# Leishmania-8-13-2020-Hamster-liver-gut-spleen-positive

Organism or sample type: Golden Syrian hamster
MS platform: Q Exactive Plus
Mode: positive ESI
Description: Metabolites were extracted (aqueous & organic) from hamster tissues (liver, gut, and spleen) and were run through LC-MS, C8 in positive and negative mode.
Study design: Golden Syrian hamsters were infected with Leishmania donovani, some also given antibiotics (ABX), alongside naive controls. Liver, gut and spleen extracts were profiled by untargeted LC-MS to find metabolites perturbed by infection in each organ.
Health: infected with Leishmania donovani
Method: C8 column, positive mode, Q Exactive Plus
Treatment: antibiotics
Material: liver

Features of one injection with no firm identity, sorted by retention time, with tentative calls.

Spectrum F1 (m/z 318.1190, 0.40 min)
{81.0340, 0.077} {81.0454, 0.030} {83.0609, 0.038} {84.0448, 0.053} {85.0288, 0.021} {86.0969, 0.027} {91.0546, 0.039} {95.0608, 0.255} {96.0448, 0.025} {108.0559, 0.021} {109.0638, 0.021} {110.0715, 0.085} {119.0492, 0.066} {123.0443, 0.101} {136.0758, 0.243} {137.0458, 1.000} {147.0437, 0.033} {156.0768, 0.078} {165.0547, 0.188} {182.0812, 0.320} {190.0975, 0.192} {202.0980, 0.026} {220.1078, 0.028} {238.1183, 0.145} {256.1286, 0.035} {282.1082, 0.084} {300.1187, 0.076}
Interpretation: Candidate ion formulas, none certain: C14H16N5O4+ (89% of fragment height). Fragments with one fitting formula: 156.0768 C6H10N3O2+, 110.0715 C5H8N3+, 95.0608 C5H7N2+, 84.0448 C4H6NO+, 81.0340 C5H5O+.

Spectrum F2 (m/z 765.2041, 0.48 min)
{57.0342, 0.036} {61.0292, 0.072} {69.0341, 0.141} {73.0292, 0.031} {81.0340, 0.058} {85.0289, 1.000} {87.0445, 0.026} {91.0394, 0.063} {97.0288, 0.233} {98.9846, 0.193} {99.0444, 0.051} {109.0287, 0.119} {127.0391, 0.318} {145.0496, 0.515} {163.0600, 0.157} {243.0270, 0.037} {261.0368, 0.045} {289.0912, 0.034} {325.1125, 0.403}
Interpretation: Fragments with one fitting formula: 109.0287 C6H5O2+, 99.0444 C5H7O2+, 97.0288 C5H5O2+, 91.0394 C3H7O3+, 85.0289 C4H5O2+, 81.0340 C5H5O+, 69.0341 C4H5O+, 61.0292 C2H5O2+.

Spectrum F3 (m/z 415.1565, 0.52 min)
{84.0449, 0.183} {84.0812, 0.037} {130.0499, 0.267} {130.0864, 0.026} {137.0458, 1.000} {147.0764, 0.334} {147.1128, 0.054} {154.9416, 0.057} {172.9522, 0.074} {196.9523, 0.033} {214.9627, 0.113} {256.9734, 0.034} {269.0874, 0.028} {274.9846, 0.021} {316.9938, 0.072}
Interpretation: Fragments with one fitting formula: 147.1128 C6H15N2O2+, 147.0764 C5H11N2O3+, 130.0499 C5H8NO3+, 84.0449 C4H6NO+.
